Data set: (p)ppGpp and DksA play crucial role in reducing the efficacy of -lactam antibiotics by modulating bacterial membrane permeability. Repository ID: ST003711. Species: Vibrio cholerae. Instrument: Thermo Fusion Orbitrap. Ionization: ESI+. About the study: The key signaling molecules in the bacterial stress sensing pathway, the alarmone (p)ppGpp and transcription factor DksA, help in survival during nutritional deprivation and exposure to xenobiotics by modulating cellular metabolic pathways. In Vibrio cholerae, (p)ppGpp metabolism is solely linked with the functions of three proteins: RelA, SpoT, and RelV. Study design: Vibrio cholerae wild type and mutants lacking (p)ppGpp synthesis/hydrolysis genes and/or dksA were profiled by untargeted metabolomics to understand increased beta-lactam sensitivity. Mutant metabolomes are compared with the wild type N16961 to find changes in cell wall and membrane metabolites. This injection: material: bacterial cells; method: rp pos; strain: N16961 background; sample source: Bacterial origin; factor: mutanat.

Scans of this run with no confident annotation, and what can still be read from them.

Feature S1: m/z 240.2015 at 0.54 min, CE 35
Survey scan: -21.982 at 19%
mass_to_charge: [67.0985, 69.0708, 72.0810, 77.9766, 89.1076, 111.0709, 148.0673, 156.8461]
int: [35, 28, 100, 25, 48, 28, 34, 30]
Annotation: Fragments with one fitting formula: 89.1076 C4H13N2+. No formula scored well. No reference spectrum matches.

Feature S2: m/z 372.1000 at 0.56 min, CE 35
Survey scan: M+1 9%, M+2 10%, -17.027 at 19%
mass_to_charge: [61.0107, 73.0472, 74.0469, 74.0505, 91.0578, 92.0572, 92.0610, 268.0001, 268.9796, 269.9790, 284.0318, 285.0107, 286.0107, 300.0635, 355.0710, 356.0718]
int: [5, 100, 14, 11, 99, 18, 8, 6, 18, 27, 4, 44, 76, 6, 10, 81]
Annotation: Likely metal adduct ion. This scan alone may not settle the call.

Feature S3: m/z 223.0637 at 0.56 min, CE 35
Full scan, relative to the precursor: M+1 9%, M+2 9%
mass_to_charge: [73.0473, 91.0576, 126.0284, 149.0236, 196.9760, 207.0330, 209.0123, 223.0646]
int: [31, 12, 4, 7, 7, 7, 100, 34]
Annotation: Likely metal adduct ion.

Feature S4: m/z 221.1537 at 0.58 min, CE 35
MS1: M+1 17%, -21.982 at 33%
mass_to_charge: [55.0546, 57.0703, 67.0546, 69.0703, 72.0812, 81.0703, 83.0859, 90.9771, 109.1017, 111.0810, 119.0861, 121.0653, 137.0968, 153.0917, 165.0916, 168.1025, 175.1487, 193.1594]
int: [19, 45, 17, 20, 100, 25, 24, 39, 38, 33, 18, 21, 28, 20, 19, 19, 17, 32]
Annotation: Ion formula C14H21O2+; adduct and structure open.
Peak assignments: 193.1594: C13H21O+ loss of CO; 175.1487: C13H19+ loss of CH2O2; 165.0916: C10H13O2+ loss of C4H8; 153.0917: C9H13O2+ loss of C5H8; 137.0968: C9H13O+ loss of C5H8O; 121.0653: C8H9O+; 119.0861: C9H11+; 111.0810: C7H11O+; 109.1017: C8H13+; 83.0859: C6H11+; 81.0703: C6H9+; 69.0703: C5H9+; 67.0546: C5H7+; 57.0703: C4H9+; 55.0546: C4H7+

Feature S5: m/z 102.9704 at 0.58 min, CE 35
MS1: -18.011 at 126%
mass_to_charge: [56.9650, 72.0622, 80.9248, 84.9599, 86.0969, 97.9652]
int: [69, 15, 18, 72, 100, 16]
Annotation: Likely inorganic or metal-containing ion.

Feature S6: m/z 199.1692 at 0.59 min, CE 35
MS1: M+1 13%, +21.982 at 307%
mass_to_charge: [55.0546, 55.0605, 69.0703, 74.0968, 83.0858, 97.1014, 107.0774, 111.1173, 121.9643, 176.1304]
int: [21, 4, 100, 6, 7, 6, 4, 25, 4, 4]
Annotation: C12H23O2+; most likely C12H22O2 as [M+H]+. No structure assigned.
Peak assignments: 111.1173: C8H15+ loss of C4H8O2; 97.1014: C7H13+; 83.0858: C6H11+; 69.0703: C5H9+; 55.0546: C4H7+

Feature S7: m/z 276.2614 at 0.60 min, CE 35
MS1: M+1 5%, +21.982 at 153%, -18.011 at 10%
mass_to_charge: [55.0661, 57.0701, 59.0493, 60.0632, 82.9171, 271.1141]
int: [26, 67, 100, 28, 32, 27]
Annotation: C16H35O3+; most likely C16H34O3 as [M+H]+. No structure assigned. The selected precursor is its M+1 isotope peak.

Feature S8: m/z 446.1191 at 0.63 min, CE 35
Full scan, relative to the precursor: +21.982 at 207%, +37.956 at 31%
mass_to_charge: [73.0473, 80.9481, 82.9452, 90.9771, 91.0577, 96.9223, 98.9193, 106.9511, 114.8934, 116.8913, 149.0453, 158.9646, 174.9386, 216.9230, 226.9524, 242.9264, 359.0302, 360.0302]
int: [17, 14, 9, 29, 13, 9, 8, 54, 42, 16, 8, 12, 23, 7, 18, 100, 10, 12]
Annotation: Likely siloxane background ion. This scan alone may not settle the call.

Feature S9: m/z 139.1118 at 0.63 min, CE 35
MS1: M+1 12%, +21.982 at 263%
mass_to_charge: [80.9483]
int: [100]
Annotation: Best ion formula, uncertain: C9H15O+. Some main peaks are unassigned, so the spectrum may be mixed.

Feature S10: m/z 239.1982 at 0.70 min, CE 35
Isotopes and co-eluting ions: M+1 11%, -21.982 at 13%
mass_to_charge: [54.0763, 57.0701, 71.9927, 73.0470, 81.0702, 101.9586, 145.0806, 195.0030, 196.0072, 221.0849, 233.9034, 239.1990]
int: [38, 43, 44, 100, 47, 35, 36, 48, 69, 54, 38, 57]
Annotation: Likely siloxane background ion. This scan alone may not settle the call.

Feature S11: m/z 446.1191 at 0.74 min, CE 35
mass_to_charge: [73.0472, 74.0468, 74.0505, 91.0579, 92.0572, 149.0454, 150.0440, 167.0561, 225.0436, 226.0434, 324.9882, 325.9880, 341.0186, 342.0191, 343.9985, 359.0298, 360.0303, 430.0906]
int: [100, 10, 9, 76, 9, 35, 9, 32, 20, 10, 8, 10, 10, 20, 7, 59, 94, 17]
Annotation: Likely siloxane background ion.

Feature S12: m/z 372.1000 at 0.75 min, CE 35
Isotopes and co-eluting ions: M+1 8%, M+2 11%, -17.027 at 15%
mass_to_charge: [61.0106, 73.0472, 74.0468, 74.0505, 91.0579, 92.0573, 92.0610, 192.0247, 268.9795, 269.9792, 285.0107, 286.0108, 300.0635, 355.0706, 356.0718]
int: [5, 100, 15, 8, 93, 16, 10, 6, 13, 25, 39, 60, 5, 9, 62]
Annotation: Likely metal adduct ion. This scan alone may not settle the call.

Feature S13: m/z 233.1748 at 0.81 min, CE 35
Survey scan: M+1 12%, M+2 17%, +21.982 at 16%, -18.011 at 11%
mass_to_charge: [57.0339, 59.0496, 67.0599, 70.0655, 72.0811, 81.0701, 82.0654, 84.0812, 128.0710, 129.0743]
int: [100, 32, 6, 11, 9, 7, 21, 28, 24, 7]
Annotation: Fragments with one fitting formula: 84.0812 C5H10N+, 82.0654 C5H8N+, 72.0811 C4H10N+, 70.0655 C4H8N+, 59.0496 C3H7O+, 57.0339 C3H5O+. Often a marker: 84.0812 (lysine or pipecolate immonium); isomers are possible. No formula scored well. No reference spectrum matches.

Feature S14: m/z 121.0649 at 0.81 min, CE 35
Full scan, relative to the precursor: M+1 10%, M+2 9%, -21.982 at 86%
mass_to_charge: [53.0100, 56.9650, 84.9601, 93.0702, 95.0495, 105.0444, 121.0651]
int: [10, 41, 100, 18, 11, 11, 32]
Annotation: Best ion formula, uncertain: C8H9O+. This spectrum alone may not be enough to confirm it. Some main peaks are unassigned, so the spectrum may be mixed.

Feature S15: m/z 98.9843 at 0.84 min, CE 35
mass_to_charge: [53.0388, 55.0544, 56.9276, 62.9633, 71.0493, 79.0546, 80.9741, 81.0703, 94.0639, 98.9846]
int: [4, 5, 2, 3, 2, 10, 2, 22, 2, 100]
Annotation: Losses from the precursor: 2 H2O to 62.9633. No formula scored well. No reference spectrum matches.
